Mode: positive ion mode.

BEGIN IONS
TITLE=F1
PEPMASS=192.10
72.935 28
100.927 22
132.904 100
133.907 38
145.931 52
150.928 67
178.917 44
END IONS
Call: Likely inorganic or metal-containing ion. Confidence 0.80. tR 7.8 min.

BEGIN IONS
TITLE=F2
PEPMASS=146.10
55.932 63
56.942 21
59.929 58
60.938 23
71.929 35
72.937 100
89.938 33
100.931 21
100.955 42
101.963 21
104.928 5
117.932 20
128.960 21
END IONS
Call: Likely inorganic or metal-containing ion. Confidence 0.80. tR 7.8 min.

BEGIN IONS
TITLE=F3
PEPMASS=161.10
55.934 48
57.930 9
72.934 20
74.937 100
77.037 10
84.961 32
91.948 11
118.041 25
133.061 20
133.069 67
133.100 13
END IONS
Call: Likely inorganic or metal-containing ion. Confidence 0.80. tR 7.8 min.

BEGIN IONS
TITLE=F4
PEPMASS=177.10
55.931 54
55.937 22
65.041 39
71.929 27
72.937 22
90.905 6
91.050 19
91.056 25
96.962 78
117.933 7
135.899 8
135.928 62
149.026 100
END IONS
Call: Likely inorganic or metal-containing ion. A better scan would help confirm this. Confidence 0.78. tR 7.8 min.

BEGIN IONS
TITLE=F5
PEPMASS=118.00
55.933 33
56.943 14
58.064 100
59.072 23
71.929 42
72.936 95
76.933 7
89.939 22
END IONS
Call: Likely inorganic or metal-containing ion. Confidence 0.80. tR 7.8 min.

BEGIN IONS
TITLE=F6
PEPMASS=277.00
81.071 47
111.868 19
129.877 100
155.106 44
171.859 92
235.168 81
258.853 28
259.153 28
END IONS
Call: Likely inorganic or metal-containing ion. A better scan would help confirm this. Confidence 0.78. tR 7.8 min.

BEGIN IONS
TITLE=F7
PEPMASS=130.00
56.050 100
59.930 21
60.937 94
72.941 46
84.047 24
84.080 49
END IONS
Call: Likely inorganic or metal-containing ion. A better scan would help confirm this. Confidence 0.78. tR 7.8 min.

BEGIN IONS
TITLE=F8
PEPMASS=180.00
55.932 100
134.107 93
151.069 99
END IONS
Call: Likely inorganic or metal-containing ion. A better scan would help confirm this. Confidence 0.78. tR 7.8 min.

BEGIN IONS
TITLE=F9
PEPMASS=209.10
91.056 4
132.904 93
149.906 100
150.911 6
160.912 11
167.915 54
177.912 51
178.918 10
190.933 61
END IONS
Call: Likely inorganic or metal-containing ion. Confidence 0.80. tR 7.8 min.

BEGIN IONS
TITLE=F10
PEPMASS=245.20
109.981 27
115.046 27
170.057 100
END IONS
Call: Likely inorganic or metal-containing ion. A better scan would help confirm this. Confidence 0.78. tR 7.9 min.

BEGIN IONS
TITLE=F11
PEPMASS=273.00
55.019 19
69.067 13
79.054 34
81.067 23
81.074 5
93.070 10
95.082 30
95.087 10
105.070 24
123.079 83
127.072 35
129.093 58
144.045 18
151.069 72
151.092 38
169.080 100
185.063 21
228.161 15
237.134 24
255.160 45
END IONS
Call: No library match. Formula: undetermined. tR 7.9 min.

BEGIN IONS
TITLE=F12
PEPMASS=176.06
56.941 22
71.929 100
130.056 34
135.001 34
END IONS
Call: Likely inorganic or metal-containing ion. A better scan would help confirm this. Confidence 0.78. tR 7.9 min.

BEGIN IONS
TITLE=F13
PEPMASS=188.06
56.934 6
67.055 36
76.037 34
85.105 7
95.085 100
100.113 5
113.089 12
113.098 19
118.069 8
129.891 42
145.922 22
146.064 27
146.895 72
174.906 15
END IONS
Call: Likely inorganic or metal-containing ion. A better scan would help confirm this. Confidence 0.78. tR 7.9 min.

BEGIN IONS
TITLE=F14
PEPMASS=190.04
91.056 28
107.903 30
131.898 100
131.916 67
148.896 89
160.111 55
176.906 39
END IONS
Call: Likely inorganic or metal-containing ion. Confidence 0.80. tR 7.9 min.

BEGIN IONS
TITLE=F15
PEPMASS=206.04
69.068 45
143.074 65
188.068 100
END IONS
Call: Likely inorganic or metal-containing ion. A better scan would help confirm this. Confidence 0.78. tR 7.9 min.

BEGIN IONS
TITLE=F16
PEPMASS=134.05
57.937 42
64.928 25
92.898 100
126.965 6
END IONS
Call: Likely inorganic or metal-containing ion. Confidence 0.80. The spectrum may be mixed. tR 7.9 min.

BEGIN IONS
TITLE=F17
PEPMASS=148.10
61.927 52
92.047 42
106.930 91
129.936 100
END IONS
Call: Likely inorganic or metal-containing ion. A better scan would help confirm this. Confidence 0.78. tR 7.9 min.

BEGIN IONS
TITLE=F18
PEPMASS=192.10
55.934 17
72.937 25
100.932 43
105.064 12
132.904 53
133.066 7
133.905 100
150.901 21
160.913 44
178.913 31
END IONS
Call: Likely inorganic or metal-containing ion. Confidence 0.80. tR 7.9 min.

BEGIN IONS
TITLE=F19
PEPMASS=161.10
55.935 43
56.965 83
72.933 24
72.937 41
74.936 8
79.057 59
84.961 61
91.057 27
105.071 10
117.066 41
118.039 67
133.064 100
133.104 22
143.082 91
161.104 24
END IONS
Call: Likely inorganic or metal-containing ion. A better scan would help confirm this. Confidence 0.78. tR 7.9 min.

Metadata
Species: Mus musculus
Mass spectrometer: ABI Sciex 5600 TripleTOF
Run details: material: serum; treatment: none (chow diet); genotype: Ahr heterozygous (Ahr+/-); chromatography: Reversed phase; ACQUITY UPLC BEH C18 (100 x 2.1mm,1.7um)
Title: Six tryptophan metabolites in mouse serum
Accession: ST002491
